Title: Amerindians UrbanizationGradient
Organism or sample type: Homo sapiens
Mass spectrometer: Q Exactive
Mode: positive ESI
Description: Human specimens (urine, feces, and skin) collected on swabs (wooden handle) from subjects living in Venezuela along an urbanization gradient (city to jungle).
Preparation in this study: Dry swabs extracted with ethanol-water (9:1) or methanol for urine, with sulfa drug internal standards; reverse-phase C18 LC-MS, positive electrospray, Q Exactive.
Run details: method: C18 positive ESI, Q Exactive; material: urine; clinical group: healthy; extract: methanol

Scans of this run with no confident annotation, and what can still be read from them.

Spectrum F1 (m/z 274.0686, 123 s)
[156.0116,100]
[158.0069,89] <C3H5NNaO5+>
[108.0445,77] <C6H6NO+>
[274.0685,66] <precursor>
[116.0708,65] <C5H10NO2+>
[92.0496,36] <C6H6N+>
[70.0656,19] <C4H8N+>
[157.0151,19]
[104.0530,14]
[109.0650,13] <C7H9O+>
[159.0106,11]
[68.0499,10] <C4H6N+>
[177.0551,9] <C10H9O3+ loss of C2H4NNaO2>
[109.0478,9]
[110.0601,8] <C6H8NO+>
[98.9755,7]
[98.0213,7] <C2H5NNaO2+>
[116.9862,7]
[84.0808,6] <C5H10N+>
[81.0702,6] <C6H9+>
[93.0527,5]
[93.0705,5] <C7H9+>
[95.0855,4]
[232.9286,3]
[119.0852,3]
[105.0702,3]
[107.0859,3]
[86.0964,3]
Call: Likely formula C12H13NO5 ([M+Na]+, ion C12H13NNaO5+). This ion alone may not settle the call.

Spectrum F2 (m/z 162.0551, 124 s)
[118.0652,100] <C8H8N+ loss of CO2>
[162.0551,64] <precursor>
[105.0336,59] <C7H5O+ loss of C2H3NO>
[144.0444,16] <C9H6NO+ loss of H2O>
[139.9822,15]
[84.9599,12]
[109.0649,9]
[134.0602,8] <C8H8NO+ loss of CO>
[116.9661,6]
[119.0687,6]
[150.0076,5]
[91.0543,5] <C7H7+ loss of C2HNO2>
[75.0266,5]
[116.0496,5] <C8H6N+ loss of CH2O2>
[81.0701,4]
[56.9653,4]
[106.0369,3]
[102.9703,3]
[119.0855,2]
[114.0912,2]
[120.9808,2]
[80.9453,2]
[105.0699,1]
[138.9860,1]
[117.0699,1]
[135.0806,1]
[79.0545,1]
[140.0300,1]
Call: Likely formula C9H7NO2 ([M+H]+, ion C9H8NO2+). A better scan would help confirm this.

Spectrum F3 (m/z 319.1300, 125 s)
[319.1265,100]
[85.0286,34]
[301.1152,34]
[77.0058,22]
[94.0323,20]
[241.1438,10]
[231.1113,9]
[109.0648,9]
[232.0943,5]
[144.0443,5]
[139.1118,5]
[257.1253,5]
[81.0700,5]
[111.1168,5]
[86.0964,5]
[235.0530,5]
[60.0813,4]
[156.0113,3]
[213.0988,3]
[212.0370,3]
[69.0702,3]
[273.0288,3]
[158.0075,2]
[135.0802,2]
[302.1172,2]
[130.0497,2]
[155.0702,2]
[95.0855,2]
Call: Low-mass fragments fit 111.1168 C8H15+, 86.0964 C5H12N+, 85.0286 C4H5O2+, 81.0700 C6H9+, 69.0702 C5H9+, 60.0813 C3H10N+. No formula scored well. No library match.

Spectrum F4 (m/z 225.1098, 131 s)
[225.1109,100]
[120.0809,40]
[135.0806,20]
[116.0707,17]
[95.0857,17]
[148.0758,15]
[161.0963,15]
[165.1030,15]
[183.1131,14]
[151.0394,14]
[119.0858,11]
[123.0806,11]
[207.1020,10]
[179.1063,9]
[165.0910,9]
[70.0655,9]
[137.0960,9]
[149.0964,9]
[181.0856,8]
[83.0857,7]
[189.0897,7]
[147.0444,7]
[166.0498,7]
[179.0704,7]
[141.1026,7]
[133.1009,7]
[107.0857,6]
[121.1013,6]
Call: Mass differences fit 2 H2O to 189.0897. Low-mass fragments fit 120.0809 C8H10N+, 116.0707 C5H10NO2+, 95.0857 C7H11+, 83.0857 C6H11+, 70.0655 C4H8N+. No formula scored well. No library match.

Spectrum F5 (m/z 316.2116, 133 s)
[109.1013,100] <C8H13+>
[316.2116,69] <precursor>
[85.0286,39] <C4H5O2+>
[60.0813,13] <C3H10N+>
[173.1176,11] <C9H17O3+>
[137.0964,10] <C9H13O+>
[155.1070,9] <C9H15O2+>
[156.0115,8]
[95.0857,6] <C7H11+>
[271.0312,5]
[170.0604,5]
[67.0547,5] <C5H7+>
[205.1225,5] <C13H17O2+>
[257.1388,5] <C13H21O5+ loss of C3H9N>
[110.1046,4]
[144.1025,4]
[159.1171,3]
[171.0647,3]
[130.0652,3]
[81.0702,3]
[127.1120,3]
[187.1120,2]
[86.0965,2]
[113.0963,2]
[105.0336,2]
[252.0182,2]
[300.1230,2]
[93.0699,2]
Call: Tentatively the lipid CAR 9:1;O (C16H29NO5, [M+H]+).

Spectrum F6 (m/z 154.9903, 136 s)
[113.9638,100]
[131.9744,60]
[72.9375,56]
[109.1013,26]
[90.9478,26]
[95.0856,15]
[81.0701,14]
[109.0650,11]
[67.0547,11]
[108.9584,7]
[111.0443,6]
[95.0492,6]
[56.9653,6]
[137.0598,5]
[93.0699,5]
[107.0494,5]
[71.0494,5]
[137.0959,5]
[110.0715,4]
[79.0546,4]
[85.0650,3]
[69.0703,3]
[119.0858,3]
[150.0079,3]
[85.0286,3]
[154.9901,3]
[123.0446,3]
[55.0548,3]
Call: Reads as iron adduct ion (FeC4H7N2O+).

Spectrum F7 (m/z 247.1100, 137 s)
[91.0544,100] <C7H7+>
[129.0659,72] <C5H9N2O2+>
[84.0446,43] <C4H6NO+>
[136.0758,28] <C8H10NO+>
[161.0124,10]
[124.0872,9]
[130.0502,8] <C5H8NO3+>
[102.0551,8] <C4H8NO2+>
[130.0646,6] <C9H8N+>
[86.0966,5]
[85.0288,4] <C4H5O2+>
[188.0710,4] <C11H10NO2+ loss of C2H5NO>
[83.0608,4]
[133.1011,4]
[184.0289,3]
[247.1071,3] <precursor>
[182.1178,3]
[93.0701,3]
[179.0228,3]
[56.9653,3]
[81.0701,3]
[101.0711,2]
[159.0922,2]
[95.0856,2]
[92.0577,2]
[143.0019,2]
[193.1226,2]
[229.0968,2]
Call: The ion is C13H15N2O3+.
Ranked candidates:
- Phenylacetylglutamine, NC(=O)CCC(NC(=O)Cc1ccccc1)C(=O)O as [M+H-H2O]+ (0.30)
- Antineoplaston A10, O=C1CCC(NC(=O)Cc2ccccc2)C(=O)N1 as [M+H]+ (0.22)
- other (0.48)

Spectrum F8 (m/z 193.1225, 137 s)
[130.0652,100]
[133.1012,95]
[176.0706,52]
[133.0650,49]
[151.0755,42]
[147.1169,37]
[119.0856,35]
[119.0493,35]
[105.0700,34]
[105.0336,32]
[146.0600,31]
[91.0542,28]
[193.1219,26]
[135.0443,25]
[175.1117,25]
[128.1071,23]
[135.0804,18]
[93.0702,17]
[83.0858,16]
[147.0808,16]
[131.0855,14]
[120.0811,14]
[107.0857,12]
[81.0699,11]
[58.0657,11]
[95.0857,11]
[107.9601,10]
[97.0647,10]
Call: Mass differences fit H2O to 175.1117, C3H6 to 151.0755, CH2O2 to 147.1169, C2H4O2 to 133.1012. Low-mass fragments fit 147.1169 C11H15+, 133.1012 C10H13+, 131.0855 C10H11+, 120.0811 C8H10N+, 119.0856 C9H11+, 107.0857 C8H11+, 105.0700 C8H9+, 95.0857 C7H11+, 93.0702 C7H9+, 91.0542 C7H7+, 83.0858 C6H11+, 81.0699 C6H9+, 58.0657 C3H8N+. No formula scored well. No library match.
